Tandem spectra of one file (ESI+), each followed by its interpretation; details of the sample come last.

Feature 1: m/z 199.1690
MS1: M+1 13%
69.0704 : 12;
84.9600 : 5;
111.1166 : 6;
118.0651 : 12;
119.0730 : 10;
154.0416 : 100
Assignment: Best ion formula, uncertain: C12H23O2+. The call may need more than this one scan. Some main peaks are unassigned, so the spectrum may be mixed. Elutes at 8.0 min. Energy setting: 40.

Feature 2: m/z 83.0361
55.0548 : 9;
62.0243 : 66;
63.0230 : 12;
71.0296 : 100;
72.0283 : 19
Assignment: Formula: undetermined. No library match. The spectrum may be mixed. Elutes at 7.9 min. Energy setting: 40.

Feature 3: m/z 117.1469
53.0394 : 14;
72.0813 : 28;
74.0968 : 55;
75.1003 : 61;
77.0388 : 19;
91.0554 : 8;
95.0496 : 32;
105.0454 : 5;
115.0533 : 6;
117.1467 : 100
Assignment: Best ion formula, uncertain: C7H18N+. The selected precursor is its M+1 isotope peak. Elutes at 7.1 min. Energy setting: 40.

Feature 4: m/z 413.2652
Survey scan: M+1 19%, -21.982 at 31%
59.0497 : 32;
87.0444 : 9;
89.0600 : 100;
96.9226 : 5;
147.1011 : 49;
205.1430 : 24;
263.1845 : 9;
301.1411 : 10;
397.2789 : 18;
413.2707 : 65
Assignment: Fragments with one fitting formula: 89.0600 C4H9O2+, 87.0444 C4H7O2+, 59.0497 C3H7O+. Often a marker: 89.0600 (polyethylene glycol unit); isomers are possible. Formula: undetermined. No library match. Elutes at 7.3 min. Energy setting: 40.

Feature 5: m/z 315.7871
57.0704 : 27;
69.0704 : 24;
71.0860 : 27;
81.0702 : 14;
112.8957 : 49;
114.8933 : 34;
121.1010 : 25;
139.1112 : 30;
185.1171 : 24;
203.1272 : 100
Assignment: Fragments with one fitting formula: 81.0702 C6H9+, 71.0860 C5H11+, 69.0704 C5H9+, 57.0704 C4H9+. Formula: undetermined. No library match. The spectrum may be mixed. Elutes at 7.4 min. Energy setting: 40.

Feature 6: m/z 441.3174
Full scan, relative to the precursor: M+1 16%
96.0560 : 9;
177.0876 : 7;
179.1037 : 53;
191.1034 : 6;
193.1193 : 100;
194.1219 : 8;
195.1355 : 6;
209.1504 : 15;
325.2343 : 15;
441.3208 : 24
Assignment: Fragments with one fitting formula: 96.0560 C4H6N3+. Candidate ion formulas, none certain: C21H41N6O4+, score 0.38. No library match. Elutes at 7.3 min. Energy setting: 40.

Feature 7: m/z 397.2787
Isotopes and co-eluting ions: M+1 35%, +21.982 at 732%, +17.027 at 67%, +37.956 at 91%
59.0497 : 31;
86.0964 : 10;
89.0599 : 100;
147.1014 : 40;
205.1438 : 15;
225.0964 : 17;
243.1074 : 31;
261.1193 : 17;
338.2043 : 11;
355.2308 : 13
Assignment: Fragments with one fitting formula: 147.1014 C7H15O3+, 89.0599 C4H9O2+, 86.0964 C5H12N+, 59.0497 C3H7O+. Often a marker: 89.0599 (polyethylene glycol unit); isomers are possible. Formula: undetermined. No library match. Elutes at 7.5 min. Energy setting: 40.

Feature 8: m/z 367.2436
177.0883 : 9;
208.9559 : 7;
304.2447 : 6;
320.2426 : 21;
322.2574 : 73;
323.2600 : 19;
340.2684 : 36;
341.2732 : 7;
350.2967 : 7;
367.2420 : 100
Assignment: Formula: undetermined. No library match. Elutes at 7.5 min. Energy setting: 40.

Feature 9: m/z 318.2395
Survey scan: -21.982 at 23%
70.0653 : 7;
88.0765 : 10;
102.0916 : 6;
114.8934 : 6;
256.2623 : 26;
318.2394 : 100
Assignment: Fragments with one fitting formula: 102.0916 C5H12NO+, 70.0653 C4H8N+. Often a marker: 70.0653 (proline immonium); isomers are possible. Formula: undetermined. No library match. Elutes at 7.1 min. Energy setting: 40.

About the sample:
Species: Homo sapiens
Instrument: Thermo Q Exactive HF-X Orbitrap
Sample: material: gastric cancer cells; method: positive ion mode; strain: SNU-668 Erastin-resistant; genotype: non-targeting control shRNA; chromatography: Reversed phase; ACQUITY UPLC HSS T3 (100 x 2.1 mm, 1.8 µm); treatment: Control
Data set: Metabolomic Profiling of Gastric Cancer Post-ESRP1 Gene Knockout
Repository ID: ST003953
